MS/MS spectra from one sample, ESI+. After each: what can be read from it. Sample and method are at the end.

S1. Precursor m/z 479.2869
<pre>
• 120.0808  8 = C8H10N+
• 136.0758  53 = C8H10NO+
• 199.1807  6 = C11H23N2O+
• 200.1391  6 = C9H18N3O2+
• 203.1392  49 = C9H19N2O3+
• 227.1752  5 = C12H23N2O2+
• 249.1600  100 = C14H21N2O2+
• 250.1637  9
• 277.1550  63 = C15H21N2O3+
• 278.1583  7
</pre>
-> C24H39N4O6+; most likely C24H38N4O6 as [M+H]+. No structure assigned. It comes off at 2.9 min.
Structure candidates for C24H38N4O6 [M+H]+, most likely first: CC(C)CC(NC(=O)C(C)NC(=O)C(CC(C)C)NC(=O)C(N)Cc1ccc(O)cc1)C(=O)O 15% | other 85%

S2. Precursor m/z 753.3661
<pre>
• 136.0758  46 = C8H10NO+
• 201.1234  24 = C9H17N2O3+
• 229.1187  26 = C10H17N2O4+
• 231.0979  17 = C9H15N2O5+
• 243.1350  13
• 249.1601  36 = C14H21N2O2+
• 277.1549  29 = C15H21N2O3+
• 358.1613  19 = C15H24N3O7+
• 392.1820  100 = C19H26N3O6+
• 753.3557  16
</pre>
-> C34H53N6O13+; most likely C34H52N6O13 as [M+H]+. No structure assigned. It comes off at 3.0 min.
Structure candidates for C34H52N6O13 [M+H]+, most likely first: CCC(C)C(NC(=O)C(CCC(=O)O)NC(=O)C(CC(=O)O)NC(=O)C(Cc1ccc(O)cc1)NC(=O)C(N)CC(C)C)C(=O)NC(C(=O)O)C(C)O (in silico) 5% | CCC(C)C(NC(=O)C(N)C(C)C)C(=O)NC(CCC(=O)O)C(=O)NC(CCC(=O)O)C(=O)NC(Cc1ccc(O)cc1)C(=O)NC(C(=O)O)C(C)O 4% | CC(C)CC(NC(=O)C(NC(=O)C(N)CCC(=O)O)C(C)C)C(=O)NC(Cc1ccc(O)cc1)C(=O)NC(CCC(=O)O)C(=O)NC(C(=O)O)C(C)O (in silico) 4% | CCC(C)C(N)C(=O)NC(CCC(=O)O)C(=O)NC(C(=O)NC(CCC(=O)O)C(=O)NC(Cc1ccc(O)cc1)C(=O)NC(C(=O)O)C(C)O)C(C)C (in silico) 3% | other 84%

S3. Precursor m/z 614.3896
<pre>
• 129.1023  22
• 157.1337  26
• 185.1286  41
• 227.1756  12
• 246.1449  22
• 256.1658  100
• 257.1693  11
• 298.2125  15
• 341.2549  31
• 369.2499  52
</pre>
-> Fragments with one fitting formula: 157.1337 C8H17N2O+, 129.1023 C6H13N2O+. No confident formula. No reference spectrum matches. It comes off at 3.0 min.

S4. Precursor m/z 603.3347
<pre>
• 159.1130  98 = C7H15N2O2+
• 187.1079  98 = C8H15N2O3+
• 201.1234  26 = C9H17N2O3+
• 245.1864  27 = C12H25N2O3+
• 286.1402  35 = C12H20N3O5+
• 341.1455  29
• 355.1618  17 = C15H23N4O6+
• 359.1567  100 = C14H23N4O7+
• 444.2458  28 = C19H34N5O7+
• 454.2307  20 = C20H32N5O7+
</pre>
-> Tentative composition C26H47N6O10+. It comes off at 3.1 min.
Structure candidates for C26H46N6O10 [M+H]+, most likely first: CC(C)CC(N)C(=O)NC(CC(=O)O)C(=O)NCC(=O)NC(CO)C(=O)NC(C(=O)NC(CC(C)C)C(=O)O)C(C)C 13% | CC(C)CC(NC(=O)C(CC(C)C)NC(=O)C(NC(=O)C(CO)NC(=O)CNC(=O)C(N)CC(=O)O)C(C)C)C(=O)O 7% | other 80%

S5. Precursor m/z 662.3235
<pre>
• 111.0441  38 = C6H7O2+
• 127.0390  20 = C6H7O3+
• 129.0546  100 = C6H9O3+
• 139.1118  36 = C9H15O+
• 145.0495  19 = C6H9O4+
• 147.0653  32 = C6H11O4+
• 157.1225  47 = C9H17O2+
• 255.0869  12 = C12H15O6+
• 273.0970  6 = C12H17O7+
• 309.1178  7 = C12H21O9+
</pre>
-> C27H52NO17+; most likely C27H48O17 as [M+NH4]+. No structure assigned. It comes off at 3.1 min.
Structure candidates for C27H48O17 [M+NH4]+, most likely first: CC1OC(OC2C(OCCCCCCCCC(=O)O)OC(CO)C(O)C2OC2OC(CO)C(O)C(O)C2O)C(O)C(O)C1O 20% | COC(=O)CCCCCCCOC1OC(CO)C(O)C(OC2OC(CO)C(O)C(O)C2O)C1OC1OC(C)C(O)C(O)C1O 7% | CCCOC1OC(C)C(O)C(OC2OC(C)C(O)C(OC3OC(C)C(O)C(OC4OC(C)C(O)C(O)C4O)C3O)C2O)C1O 5% | CCCOC1OC(C)C(OC2OC(C)C(O)C(OC3OC(C)C(OC4OC(C)C(O)C(O)C4O)C(O)C3O)C2O)C(O)C1O 3% | other 65%

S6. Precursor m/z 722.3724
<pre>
• 120.0809  71 = C8H10N+
• 219.1494  100 = C13H19N2O+
• 233.1501  36 = C10H21N2O4+
• 247.1445  60 = C14H19N2O2+
• 320.1244  85
• 327.1303  46 = C13H19N4O6+
• 345.1410  44 = C13H21N4O7+
• 391.1616  71
• 458.2244  41 = C19H32N5O8+
• 462.2359  38 = C22H32N5O6+
</pre>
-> Tentative composition C33H52N7O11+. It comes off at 3.1 min.
Structure candidates for C33H51N7O11 [M+H]+, most likely first: CC(C)CC(NC(=O)C(NC(=O)C(NC(=O)C(Cc1ccccc1)NC(=O)C(CCC(N)=O)NC(=O)C(N)CC(=O)O)C(C)C)C(C)O)C(=O)O (in silico) 5% | CC(C)CC(NC(=O)C(NC(=O)C(Cc1ccccc1)NC(=O)C(NC(=O)C(CC(=O)O)NC(=O)C(N)CCC(N)=O)C(C)C)C(C)O)C(=O)O 4% | CC(C)CC(NC(=O)C(N)Cc1ccccc1)C(=O)NC(CC(C)C)C(=O)NC(CC(=O)O)C(=O)NC(CO)C(=O)NC(CCC(N)=O)C(=O)O 4% | other 87%

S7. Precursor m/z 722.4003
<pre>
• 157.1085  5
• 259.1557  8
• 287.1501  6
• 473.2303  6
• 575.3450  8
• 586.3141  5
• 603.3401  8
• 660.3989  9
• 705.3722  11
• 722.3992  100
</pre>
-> Mass differences fit NH3 to 705.3722. Fragments with one fitting formula: 157.1085 C6H13N4O+. No confident formula. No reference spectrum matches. It comes off at 3.2 min.

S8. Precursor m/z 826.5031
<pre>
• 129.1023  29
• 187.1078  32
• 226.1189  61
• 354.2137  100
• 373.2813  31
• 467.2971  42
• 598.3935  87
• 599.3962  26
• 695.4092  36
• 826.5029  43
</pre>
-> Fragments with one fitting formula: 129.1023 C6H13N2O+. No confident formula. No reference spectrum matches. It comes off at 3.3 min.

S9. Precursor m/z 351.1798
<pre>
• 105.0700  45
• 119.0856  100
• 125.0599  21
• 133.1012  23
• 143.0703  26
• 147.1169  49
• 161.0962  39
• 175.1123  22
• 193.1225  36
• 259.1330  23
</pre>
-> Formula candidates: C19H27O6+ 0.81. Top candidate: [M+H]+ of C19H26O6. Assuming C19H27O6+: fragments: 259.1330 C16H19O3+, 193.1225 C12H17O2+, 175.1123 C12H15O+, 161.0962 C11H13O+, 147.1169 C11H15+, 143.0703 C7H11O3+, 133.1012 C10H13+, 125.0599 C7H9O2+, 119.0856 C9H11+, 105.0700 C8H9+. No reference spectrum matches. It comes off at 3.4 min.

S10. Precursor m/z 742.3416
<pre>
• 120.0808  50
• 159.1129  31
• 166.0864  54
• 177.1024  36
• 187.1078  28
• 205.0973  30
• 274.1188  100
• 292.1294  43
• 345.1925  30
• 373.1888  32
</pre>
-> Fragments with one fitting formula: 159.1129 C7H15N2O2+, 120.0808 C8H10N+. No confident formula. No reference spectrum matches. It comes off at 3.5 min.

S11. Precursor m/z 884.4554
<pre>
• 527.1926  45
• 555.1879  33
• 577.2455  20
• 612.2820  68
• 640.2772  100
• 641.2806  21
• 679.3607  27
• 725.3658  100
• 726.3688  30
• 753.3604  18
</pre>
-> No confident formula. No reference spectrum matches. It comes off at 3.5 min.

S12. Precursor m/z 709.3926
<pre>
• 120.0807  6 = C8H10N+
• 136.0756  7 = C8H10NO+
• 183.1493  54 = C10H19N2O+
• 189.1234  14 = C8H17N2O3+
• 211.1442  100 = C11H19N2O2+
• 283.1442  19 = C17H19N2O2+
• 310.2127  44 = C16H28N3O3+
• 311.1392  22 = C18H19N2O3+
• 399.2605  45 = C19H35N4O5+
• 408.1919  14 = C23H26N3O4+
</pre>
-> C37H53N6O8+; most likely C37H52N6O8 as [M+H]+. No structure assigned. It comes off at 3.6 min.

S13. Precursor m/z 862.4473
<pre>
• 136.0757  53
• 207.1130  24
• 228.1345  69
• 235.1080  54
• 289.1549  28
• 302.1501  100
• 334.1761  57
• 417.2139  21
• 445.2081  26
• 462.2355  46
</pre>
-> Fragments with one fitting formula: 136.0757 C8H10NO+. No confident formula. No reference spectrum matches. It comes off at 3.7 min.

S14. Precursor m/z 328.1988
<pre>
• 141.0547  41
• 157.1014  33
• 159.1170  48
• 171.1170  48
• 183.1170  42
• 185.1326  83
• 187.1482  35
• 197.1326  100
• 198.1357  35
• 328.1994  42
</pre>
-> Fragments with one fitting formula: 171.1170 C13H15+, 159.1170 C12H15+, 157.1014 C12H13+. No confident formula. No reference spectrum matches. It comes off at 4.0 min.

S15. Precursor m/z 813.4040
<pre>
• 109.1014  45 = C8H13+
• 135.0804  33 = C9H11O+
• 141.0548  72 = C7H9O3+
• 187.1119  42 = C13H15O+
• 197.0963  100 = C14H13O+
• 213.1276  45 = C15H17O+
• 229.1222  37 = C15H17O2+
• 231.1383  51 = C15H19O2+
• 325.1800  88 = C21H25O3+
• 353.1753  82 = C22H25O4+
</pre>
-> Tentative composition C44H61O14+. It comes off at 4.0 min.

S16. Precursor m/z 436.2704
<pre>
• 109.0649  14 = C7H9O+
• 109.1012  27 = C8H13+
• 119.0856  15 = C9H11+
• 121.0649  100 = C8H9O+
• 123.0803  13 = C8H11O+
• 141.0546  28 = C7H9O3+
• 147.1168  13 = C11H15+
• 155.0703  18 = C8H11O3+
• 175.1119  13 = C12H15O+
• 231.1382  24 = C15H19O2+
</pre>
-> Tentative composition C24H38NO6+. It comes off at 4.1 min.

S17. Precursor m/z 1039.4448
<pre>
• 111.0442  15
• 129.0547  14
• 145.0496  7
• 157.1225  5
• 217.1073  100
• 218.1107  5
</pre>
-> Fragments with one fitting formula: 157.1225 C9H17O2+, 145.0496 C6H9O4+, 129.0547 C6H9O3+, 111.0442 C6H7O2+. No confident formula. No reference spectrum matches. It comes off at 4.1 min.

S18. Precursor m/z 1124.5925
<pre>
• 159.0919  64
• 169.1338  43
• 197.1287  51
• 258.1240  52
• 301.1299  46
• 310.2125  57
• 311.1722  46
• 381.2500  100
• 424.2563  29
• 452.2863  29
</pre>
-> Fragments with one fitting formula: 169.1338 C9H17N2O+, 159.0919 C10H11N2+. No confident formula. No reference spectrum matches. It comes off at 4.1 min.

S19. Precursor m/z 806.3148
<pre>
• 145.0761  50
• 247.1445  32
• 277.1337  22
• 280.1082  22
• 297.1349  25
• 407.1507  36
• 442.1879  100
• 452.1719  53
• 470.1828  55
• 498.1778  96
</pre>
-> Fragments with one fitting formula: 145.0761 C9H9N2+. No confident formula. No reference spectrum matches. It comes off at 4.1 min.

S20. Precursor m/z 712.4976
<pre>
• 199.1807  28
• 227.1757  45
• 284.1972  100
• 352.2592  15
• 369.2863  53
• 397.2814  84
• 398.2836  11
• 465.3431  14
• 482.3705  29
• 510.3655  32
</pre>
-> No confident formula. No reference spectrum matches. It comes off at 4.3 min.

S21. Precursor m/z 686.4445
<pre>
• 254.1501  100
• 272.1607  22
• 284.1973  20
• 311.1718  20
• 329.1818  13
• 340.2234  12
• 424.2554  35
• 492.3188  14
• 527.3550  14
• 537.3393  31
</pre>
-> No confident formula. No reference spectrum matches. It comes off at 4.4 min.

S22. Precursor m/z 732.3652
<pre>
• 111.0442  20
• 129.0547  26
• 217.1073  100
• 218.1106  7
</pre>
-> Fragments with one fitting formula: 129.0547 C6H9O3+, 111.0442 C6H7O2+. No confident formula. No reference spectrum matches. It comes off at 4.5 min.

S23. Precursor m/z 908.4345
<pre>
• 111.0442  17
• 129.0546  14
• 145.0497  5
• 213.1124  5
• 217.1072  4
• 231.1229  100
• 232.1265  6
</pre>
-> Fragments with one fitting formula: 145.0497 C6H9O4+, 129.0546 C6H9O3+, 111.0442 C6H7O2+. No confident formula. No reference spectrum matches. It comes off at 4.5 min.

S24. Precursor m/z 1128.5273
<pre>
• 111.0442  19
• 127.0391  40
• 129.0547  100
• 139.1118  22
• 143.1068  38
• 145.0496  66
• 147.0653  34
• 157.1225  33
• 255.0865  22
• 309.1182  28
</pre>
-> Fragments with one fitting formula: 157.1225 C9H17O2+, 147.0653 C6H11O4+, 145.0496 C6H9O4+, 143.1068 C8H15O2+, 139.1118 C9H15O+, 129.0547 C6H9O3+, 127.0391 C6H7O3+, 111.0442 C6H7O2+. No confident formula. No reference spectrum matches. It comes off at 4.5 min.

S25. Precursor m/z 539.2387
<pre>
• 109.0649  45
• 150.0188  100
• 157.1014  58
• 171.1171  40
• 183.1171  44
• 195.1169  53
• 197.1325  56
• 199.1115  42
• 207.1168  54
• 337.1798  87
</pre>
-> Fragments with one fitting formula: 171.1171 C13H15+, 157.1014 C12H13+, 109.0649 C7H9O+. Formula candidates: C29H35N2O8+ 0.35. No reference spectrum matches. It comes off at 4.6 min.

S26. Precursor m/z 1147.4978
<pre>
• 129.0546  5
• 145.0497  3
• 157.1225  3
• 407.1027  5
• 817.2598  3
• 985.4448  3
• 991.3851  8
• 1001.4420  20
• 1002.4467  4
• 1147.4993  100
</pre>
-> Mass differences fit C6H10O4 to 1001.4420, C6H10O5 to 985.4448. Fragments with one fitting formula: 157.1225 C9H17O2+, 145.0497 C6H9O4+, 129.0546 C6H9O3+. No confident formula. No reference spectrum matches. It comes off at 4.8 min.

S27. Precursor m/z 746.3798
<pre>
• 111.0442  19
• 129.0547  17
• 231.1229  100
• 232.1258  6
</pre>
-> Formula candidates: C32H60NO18+ 0.55; C45H52N3O7+ 0.09. Top candidate: [M+NH4]+ of C32H56O18. Assuming C32H60NO18+: assigned ions: 231.1229 C11H19O5+, 129.0547 C6H9O3+, 111.0442 C6H7O2+. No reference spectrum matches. It comes off at 4.8 min.

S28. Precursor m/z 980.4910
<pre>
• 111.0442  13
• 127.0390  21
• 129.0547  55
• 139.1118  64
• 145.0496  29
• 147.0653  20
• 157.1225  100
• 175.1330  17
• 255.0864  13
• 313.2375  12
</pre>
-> Fragments with one fitting formula: 157.1225 C9H17O2+, 147.0653 C6H11O4+, 145.0496 C6H9O4+, 139.1118 C9H15O+, 129.0547 C6H9O3+, 127.0390 C6H7O3+, 111.0442 C6H7O2+. No confident formula. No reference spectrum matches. It comes off at 4.9 min.

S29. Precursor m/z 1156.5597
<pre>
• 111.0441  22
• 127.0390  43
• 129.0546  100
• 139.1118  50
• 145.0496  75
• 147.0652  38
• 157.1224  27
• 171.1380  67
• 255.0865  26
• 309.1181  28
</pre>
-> Fragments with one fitting formula: 171.1380 C10H19O2+, 157.1224 C9H17O2+, 145.0496 C6H9O4+, 139.1118 C9H15O+, 129.0546 C6H9O3+, 127.0390 C6H7O3+, 111.0441 C6H7O2+. No confident formula. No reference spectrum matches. It comes off at 5.0 min.

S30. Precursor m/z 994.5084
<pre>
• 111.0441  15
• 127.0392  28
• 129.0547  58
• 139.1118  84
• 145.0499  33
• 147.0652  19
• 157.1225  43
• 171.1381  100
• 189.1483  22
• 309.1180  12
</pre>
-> Fragments with one fitting formula: 171.1381 C10H19O2+, 157.1225 C9H17O2+, 145.0499 C6H9O4+, 139.1118 C9H15O+, 129.0547 C6H9O3+, 127.0392 C6H7O3+, 111.0441 C6H7O2+. No confident formula. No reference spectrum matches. It comes off at 5.2 min.

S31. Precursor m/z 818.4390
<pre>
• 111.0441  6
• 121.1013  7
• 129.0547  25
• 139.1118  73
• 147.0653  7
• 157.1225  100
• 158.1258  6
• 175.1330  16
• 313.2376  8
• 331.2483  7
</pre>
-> Fragments with one fitting formula: 157.1225 C9H17O2+, 147.0653 C6H11O4+, 139.1118 C9H15O+, 129.0547 C6H9O3+, 121.1013 C9H13+, 111.0441 C6H7O2+. No confident formula. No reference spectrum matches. It comes off at 5.2 min.

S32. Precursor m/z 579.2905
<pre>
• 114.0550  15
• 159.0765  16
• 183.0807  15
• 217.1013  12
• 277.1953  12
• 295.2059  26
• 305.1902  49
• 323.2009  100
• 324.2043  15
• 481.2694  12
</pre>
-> Fragments with one fitting formula: 159.0765 C6H11N2O3+, 114.0550 C5H8NO2+. Formula candidates: C29H43N2O10+ 0.16. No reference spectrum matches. It comes off at 5.2 min.

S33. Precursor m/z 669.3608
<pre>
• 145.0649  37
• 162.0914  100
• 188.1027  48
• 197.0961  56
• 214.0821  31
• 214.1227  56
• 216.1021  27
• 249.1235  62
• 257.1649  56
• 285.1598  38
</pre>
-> No confident formula. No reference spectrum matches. It comes off at 5.3 min.

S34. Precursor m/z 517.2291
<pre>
• 113.0597  9 = C6H9O2+
• 123.0417  6 = C5H8NaO2+
• 123.0805  11 = C8H11O+
• 134.0963  8 = C9H12N+
• 137.0962  4 = C9H13O+
• 139.0752  7 = C8H11O2+
• 314.8831  4
• 351.1933  6 = C21H28NaO3+
• 464.2820  4
• 517.2308  100 = C28H34N2NaO6+ (precursor)
</pre>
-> Tentative composition C28H34N2NaO6+. This ion alone may not settle the call. It comes off at 5.4 min.

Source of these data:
Sample origin: Mitsuaria sp. BK045
Instrument: Q Exactive
Method: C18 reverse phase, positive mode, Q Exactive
Material: culture supernatant
Extract: methanol-water (1:1)
Medium: R2A
Strain: Mitsuaria sp. BK045
Title: Populus trees 153 microbial isolates
Accession: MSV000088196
